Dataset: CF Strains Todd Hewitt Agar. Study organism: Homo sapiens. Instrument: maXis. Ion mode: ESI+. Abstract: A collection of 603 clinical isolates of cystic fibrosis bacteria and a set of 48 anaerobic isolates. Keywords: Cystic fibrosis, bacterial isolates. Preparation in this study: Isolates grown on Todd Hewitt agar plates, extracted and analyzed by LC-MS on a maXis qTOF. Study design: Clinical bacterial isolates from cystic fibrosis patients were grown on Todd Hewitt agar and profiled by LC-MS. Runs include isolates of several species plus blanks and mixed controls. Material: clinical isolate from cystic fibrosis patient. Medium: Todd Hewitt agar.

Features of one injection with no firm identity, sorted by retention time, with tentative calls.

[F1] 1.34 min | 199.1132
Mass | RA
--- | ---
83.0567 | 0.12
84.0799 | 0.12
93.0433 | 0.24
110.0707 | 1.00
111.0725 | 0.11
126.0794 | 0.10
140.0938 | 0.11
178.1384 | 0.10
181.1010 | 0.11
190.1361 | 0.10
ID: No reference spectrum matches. No formula scored well. Neutral losses: H2O to 181.1010.

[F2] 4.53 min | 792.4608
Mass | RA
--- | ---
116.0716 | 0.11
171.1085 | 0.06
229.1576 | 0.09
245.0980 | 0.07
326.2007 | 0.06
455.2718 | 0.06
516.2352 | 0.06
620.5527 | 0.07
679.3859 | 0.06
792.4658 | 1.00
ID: Likely formula C40H63N7O8 ([M+Na]+, ion C40H63N7NaO8+). Another ion of the same compound would help confirm this. (p = 0.78)

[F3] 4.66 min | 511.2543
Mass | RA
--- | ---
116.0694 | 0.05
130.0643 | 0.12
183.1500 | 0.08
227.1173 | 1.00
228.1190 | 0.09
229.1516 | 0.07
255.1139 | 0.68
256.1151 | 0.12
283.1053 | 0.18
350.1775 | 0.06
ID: Likely formula C27H34N4O6 ([M+H]+, ion C27H35N4O6+). This scan alone may not settle the call. (p = 0.89)

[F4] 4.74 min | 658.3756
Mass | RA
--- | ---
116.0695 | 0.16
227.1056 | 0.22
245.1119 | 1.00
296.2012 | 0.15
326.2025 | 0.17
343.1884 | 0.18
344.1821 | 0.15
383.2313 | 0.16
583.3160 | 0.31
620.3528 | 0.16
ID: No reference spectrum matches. No formula scored well. Low-mass fragments fit 116.0695 C5H10NO2+.

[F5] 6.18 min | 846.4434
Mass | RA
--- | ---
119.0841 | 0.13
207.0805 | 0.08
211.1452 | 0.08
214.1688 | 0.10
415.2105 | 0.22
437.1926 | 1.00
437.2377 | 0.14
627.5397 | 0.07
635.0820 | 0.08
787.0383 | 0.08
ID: Ion formula probably C48H64NO12+. Another ion of the same compound would help confirm this. (p = 0.67)

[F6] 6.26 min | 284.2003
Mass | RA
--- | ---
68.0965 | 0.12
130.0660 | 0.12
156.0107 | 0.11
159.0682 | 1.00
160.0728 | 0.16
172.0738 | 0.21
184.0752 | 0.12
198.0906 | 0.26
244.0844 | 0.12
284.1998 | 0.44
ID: Likely formula C19H25NO ([M+H]+, ion C19H26NO+). (p = 0.85).
Ranked candidates for C19H25NO [M+H]+: 3-methyl-2-[(E)-non-1-enyl]-1H-quinolin-4-one, CCCCCCCC=Cc1[nH]c2ccccc2c(=O)c1C 6%; CCCCCCC1CCc2cc(=O)c3ccccc3n2C1 (in silico) 4%; none of these 90%

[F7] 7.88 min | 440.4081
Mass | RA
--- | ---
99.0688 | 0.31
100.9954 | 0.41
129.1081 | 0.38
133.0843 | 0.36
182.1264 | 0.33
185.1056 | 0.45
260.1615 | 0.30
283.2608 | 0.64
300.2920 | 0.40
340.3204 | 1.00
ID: Ion formula probably C27H54NO3+. This scan alone may not settle the call. Some main peaks are unassigned, so the spectrum may be mixed.

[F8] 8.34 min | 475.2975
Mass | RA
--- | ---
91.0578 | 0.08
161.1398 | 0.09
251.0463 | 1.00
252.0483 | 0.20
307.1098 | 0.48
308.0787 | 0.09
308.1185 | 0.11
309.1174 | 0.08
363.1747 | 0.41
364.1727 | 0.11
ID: Ion formula probably C28H44O4P+. This scan alone may not settle the call. (p = 0.84).
Ranked candidates for C28H43O4P [M+H]+: CC(C)(C)CC(C)(C)c1ccc(OP(=O)(O)Oc2ccc(C(C)(C)CC(C)(C)C)cc2)cc1 21%; bis(4-tert-butylphenyl) 2-ethylhexyl phosphate, CCCCC(CC)COP(=O)(Oc1ccc(C(C)(C)C)cc1)Oc1ccc(C(C)(C)C)cc1 13%; bis(2,4-ditert-butylphenyl) hydrogen phosphate, CC(C)(C)c1ccc(OP(=O)(O)Oc2ccc(C(C)(C)C)cc2C(C)(C)C)c(C(C)(C)C)c1 6%; bis(4-octylphenyl) hydrogen phosphate, CCCCCCCCc1ccc(OP(=O)(O)Oc2ccc(CCCCCCCC)cc2)cc1 3%; none of these 57%
